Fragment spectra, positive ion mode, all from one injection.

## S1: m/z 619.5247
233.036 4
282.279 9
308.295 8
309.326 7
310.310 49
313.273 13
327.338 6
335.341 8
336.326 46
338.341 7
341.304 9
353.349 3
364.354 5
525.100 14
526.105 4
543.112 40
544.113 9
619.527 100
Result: Ion formula probably C37H72NaO5+. This scan alone may not settle the call. Some main peaks are unassigned, so the spectrum may be mixed. tR 63.2 min.

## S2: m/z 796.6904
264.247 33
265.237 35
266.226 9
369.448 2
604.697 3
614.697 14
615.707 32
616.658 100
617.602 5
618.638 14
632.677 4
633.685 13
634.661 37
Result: Ion formula probably C48H92NO7+. The selected precursor is its M+2 isotope peak. tR 63.3 min.

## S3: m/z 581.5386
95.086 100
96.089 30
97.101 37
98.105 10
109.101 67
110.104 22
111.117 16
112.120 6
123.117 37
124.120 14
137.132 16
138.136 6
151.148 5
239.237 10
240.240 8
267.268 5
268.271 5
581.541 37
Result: Ion formula probably C37H71O4+. The selected precursor is its M+2 isotope peak. (p = 0.61). tR 63.3 min.

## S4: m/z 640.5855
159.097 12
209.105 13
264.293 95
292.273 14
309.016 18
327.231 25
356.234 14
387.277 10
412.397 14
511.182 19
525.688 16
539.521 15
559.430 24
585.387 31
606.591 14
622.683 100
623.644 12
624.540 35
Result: Ion formula probably C39H78NO5+. Some main peaks are unassigned, so the spectrum may be mixed. tR 63.4 min.

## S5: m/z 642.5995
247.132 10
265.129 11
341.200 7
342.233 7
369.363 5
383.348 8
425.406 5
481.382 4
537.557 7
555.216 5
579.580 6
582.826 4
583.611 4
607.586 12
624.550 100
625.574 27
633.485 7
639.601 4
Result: Mass differences fit NH3 to 625.574. Ion formula probably C39H80NO5+. tR 63.4 min.

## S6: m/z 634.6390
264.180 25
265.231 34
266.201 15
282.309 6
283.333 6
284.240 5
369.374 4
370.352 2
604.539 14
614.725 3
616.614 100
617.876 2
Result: A weak lead: Cer 42:1;O2, C42H83NO3, [M+H-H2O]+. The selected precursor is its M+2 isotope peak. (p = 0.65). tR 63.4 min.

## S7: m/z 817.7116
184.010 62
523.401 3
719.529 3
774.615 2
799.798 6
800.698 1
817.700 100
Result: Ion formula probably C47H98N2O6P+. This scan alone may not settle the call. tR 63.5 min.

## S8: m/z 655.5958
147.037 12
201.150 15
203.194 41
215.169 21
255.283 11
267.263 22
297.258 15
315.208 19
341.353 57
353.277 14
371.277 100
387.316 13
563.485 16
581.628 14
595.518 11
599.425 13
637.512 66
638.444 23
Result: Ion formula probably C39H79N2O5+. tR 63.5 min.

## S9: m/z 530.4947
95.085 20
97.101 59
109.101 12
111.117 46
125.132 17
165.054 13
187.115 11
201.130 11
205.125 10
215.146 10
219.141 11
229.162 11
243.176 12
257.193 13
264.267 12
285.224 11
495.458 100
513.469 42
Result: Mass differences fit NH3 to 513.469, H2O + NH3 to 495.458. Small ions: 125.132 C9H17+, 111.117 C8H15+, 109.101 C8H13+, 97.101 C7H13+, 95.085 C7H11+. Tentative formulas, best first: C32H68NO2S+ (score 0.62, explains 92%). Top candidate: [M+H]+ of C32H67NO2S. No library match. tR 63.6 min.

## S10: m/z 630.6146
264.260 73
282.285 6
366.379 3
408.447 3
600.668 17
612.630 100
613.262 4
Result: Ion formula probably C42H80NO2+. Some main peaks are unassigned, so the spectrum may be mixed. tR 63.7 min.

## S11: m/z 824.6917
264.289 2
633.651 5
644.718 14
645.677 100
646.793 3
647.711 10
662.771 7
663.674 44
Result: C49H94NO8+; most likely C49H93NO8 as [M+H]+. No structure assigned. This scan alone may not settle the call. (p = 0.80). tR 63.7 min.

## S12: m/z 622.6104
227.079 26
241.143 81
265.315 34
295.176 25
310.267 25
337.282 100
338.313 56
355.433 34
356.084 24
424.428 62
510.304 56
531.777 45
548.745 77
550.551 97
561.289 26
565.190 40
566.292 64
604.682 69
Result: Ion formula probably C40H80NO3+. This scan alone may not settle the call. Some main peaks are unassigned, so the spectrum may be mixed. tR 63.7 min.

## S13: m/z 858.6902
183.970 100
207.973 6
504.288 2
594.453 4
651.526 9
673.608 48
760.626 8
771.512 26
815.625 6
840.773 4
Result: Ion formula probably C49H97NO8P+. This scan alone may not settle the call. Some main peaks are unassigned, so the spectrum may be mixed. tR 63.8 min.

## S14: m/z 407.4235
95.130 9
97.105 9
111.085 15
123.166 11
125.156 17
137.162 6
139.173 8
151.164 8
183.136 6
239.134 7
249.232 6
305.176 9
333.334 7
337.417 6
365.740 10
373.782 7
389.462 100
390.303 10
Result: Composition C28H55O+; not identified further. This scan alone may not settle the call. Some main peaks are unassigned, so the spectrum may be mixed. tR 63.8 min.

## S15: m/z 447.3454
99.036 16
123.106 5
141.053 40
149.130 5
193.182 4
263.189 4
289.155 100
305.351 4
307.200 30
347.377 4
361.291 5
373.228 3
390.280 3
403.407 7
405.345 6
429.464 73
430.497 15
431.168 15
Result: Ion formula probably C28H47O4+. This scan alone may not settle the call. Some main peaks are unassigned, so the spectrum may be mixed. tR 63.9 min.

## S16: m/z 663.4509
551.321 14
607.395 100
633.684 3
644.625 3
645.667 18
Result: Ion formula probably C42H64O4P+. tR 63.9 min.

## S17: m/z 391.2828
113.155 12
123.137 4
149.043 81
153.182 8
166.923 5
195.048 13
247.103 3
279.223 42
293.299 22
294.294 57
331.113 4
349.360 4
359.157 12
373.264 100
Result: Ion formula probably C24H39O4+. This scan alone may not settle the call. Some main peaks are unassigned, so the spectrum may be mixed. tR 64.0 min.

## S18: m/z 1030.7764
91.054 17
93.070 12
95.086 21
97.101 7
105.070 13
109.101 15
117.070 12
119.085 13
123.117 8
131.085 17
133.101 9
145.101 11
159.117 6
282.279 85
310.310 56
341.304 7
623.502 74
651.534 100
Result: Ion formula probably C61H109NO9P+. This scan alone may not settle the call. (p = 0.65). tR 64.1 min.
Candidates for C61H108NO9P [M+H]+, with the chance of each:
  CCC=CCC=CCC=CCCCCCCCCCC(=O)OCC(COP(=O)(O)OCCNC(=O)CCCCCCCCCCCCCCC)OC(=O)CCCCCCCCCC=CCC=CCC=CCC 6%
  CCC=CCC=CCC=CCC=CCC=CCC=CCCCCCCCCCCCCCCCCC(=O)OCC(COP(=O)(O)OCCNC(=O)CCCCCCCCCCCCCCC)OC(=O)CCC 3%
  CCC=CCC=CCC=CCCCCCCCCCC(=O)OC(COC(=O)CCCCCCC=CCC=CCC=CCCCCC)COP(=O)(O)OCCNC(=O)CCCCCCCCCCCCCCC 3%
  not listed 88%

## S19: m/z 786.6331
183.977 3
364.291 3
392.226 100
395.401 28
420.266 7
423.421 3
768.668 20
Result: Composition C45H89NO7P+; not identified further. This scan alone may not settle the call. tR 64.2 min.

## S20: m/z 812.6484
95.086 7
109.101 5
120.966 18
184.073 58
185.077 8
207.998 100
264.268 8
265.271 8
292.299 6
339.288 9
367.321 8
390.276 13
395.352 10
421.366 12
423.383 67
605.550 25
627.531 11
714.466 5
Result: Composition C47H91NO7P+; not identified further. Likely class: Glycerophospholipids. (p = 0.97). tR 64.3 min.

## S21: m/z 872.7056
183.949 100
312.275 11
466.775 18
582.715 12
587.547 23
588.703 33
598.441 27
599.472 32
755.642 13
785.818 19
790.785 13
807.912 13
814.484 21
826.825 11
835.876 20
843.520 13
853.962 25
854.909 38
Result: Ion formula probably C50H99NO8P+. This scan alone may not settle the call. tR 64.4 min.

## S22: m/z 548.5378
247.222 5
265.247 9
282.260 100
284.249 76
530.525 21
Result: Composition C36H70NO2+; not identified further. This scan alone may not settle the call. Some main peaks are unassigned, so the spectrum may be mixed. tR 64.5 min.

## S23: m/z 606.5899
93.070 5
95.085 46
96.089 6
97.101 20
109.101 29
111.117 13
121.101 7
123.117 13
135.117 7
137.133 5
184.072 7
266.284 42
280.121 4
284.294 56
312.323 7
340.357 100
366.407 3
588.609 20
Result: Small ions: 135.117 C10H15+, 123.117 C9H15+, 121.101 C9H13+, 111.117 C8H15+, 109.101 C8H13+, 97.101 C7H13+, 95.085 C7H11+, 93.070 C7H9+. No formula scored well. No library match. tR 64.5 min.

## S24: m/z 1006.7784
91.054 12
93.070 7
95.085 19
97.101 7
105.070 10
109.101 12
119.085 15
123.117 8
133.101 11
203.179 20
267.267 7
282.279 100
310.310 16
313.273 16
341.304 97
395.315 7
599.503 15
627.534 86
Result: Ion formula probably C59H109NO9P+. (p = 0.68). tR 64.5 min.
Candidates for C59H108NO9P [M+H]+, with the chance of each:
  CCCCCC=CCC=CCC=CCC=CCCCC(=O)OC(COC(=O)CCCCCCCCCCCCCCCCC)COP(=O)(O)OCCNC(=O)CCCCCCCCCCCCCCC 25%
  CCCCCC=CCC=CCC=CCC=CCCCC(=O)OCC(COP(=O)(O)OCCNC(=O)CCCCCCCCCCCCCCC)OC(=O)CCCCCCCCCCCCCCCCC 20%
  not listed 55%

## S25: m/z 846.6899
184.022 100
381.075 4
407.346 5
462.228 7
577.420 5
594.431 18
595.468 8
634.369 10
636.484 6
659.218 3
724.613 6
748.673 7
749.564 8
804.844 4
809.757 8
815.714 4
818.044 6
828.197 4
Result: Ion formula probably C48H97NO8P+. This scan alone may not settle the call. tR 64.6 min.

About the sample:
Sample origin: Mus musculus
MS platform: LTQ Orbitrap Velos
This injection: extract: MPLEx chloroform/methanol, lipid phase; time: 1 days; treatment: wild-type West Nile virus; method: LC-MS/MS lipidomics, positive mode, C18 150 mm; strain: C57BL/6J; material: brain cortex
Title: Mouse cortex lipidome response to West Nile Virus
